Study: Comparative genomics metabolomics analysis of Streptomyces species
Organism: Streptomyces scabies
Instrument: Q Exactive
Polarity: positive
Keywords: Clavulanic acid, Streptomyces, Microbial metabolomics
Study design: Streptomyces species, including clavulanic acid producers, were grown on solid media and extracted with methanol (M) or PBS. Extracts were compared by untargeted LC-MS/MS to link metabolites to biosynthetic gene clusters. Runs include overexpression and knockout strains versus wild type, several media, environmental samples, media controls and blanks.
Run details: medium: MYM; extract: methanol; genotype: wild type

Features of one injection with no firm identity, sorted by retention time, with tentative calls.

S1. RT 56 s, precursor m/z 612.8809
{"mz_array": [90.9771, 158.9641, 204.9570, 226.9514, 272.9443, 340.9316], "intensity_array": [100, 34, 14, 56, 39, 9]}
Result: Likely inorganic or metal-containing ion.

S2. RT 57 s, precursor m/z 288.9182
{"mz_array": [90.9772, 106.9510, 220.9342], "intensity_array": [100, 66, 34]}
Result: Likely inorganic or metal-containing ion.

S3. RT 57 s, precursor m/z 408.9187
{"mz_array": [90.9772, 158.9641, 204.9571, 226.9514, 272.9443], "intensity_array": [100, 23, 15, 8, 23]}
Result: Likely inorganic or metal-containing ion.

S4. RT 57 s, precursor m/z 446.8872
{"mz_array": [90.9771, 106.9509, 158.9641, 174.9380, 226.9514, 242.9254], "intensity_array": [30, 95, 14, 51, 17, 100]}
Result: Likely inorganic or metal-containing ion.

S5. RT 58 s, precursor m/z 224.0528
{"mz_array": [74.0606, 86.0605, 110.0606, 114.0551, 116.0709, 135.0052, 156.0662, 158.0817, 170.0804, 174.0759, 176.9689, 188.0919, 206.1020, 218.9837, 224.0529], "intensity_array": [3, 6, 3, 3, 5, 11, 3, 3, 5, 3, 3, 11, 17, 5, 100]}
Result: Ion formula C8H11NNaO5+; adduct and structure open. This ion alone may not settle the call.

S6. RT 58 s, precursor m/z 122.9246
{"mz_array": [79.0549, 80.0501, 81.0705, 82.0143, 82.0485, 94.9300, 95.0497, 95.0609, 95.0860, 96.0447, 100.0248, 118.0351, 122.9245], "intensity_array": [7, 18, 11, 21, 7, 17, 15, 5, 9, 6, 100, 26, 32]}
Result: Neutral losses: CO to 94.9300. No confident formula. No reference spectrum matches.

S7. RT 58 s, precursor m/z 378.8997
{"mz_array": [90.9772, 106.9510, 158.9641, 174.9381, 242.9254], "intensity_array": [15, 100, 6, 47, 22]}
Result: Likely inorganic or metal-containing ion.

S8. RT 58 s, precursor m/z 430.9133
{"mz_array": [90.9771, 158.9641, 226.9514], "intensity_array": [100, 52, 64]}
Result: Probably not a sample metabolite as such: salt cluster ion, C6H6O12Na7+.
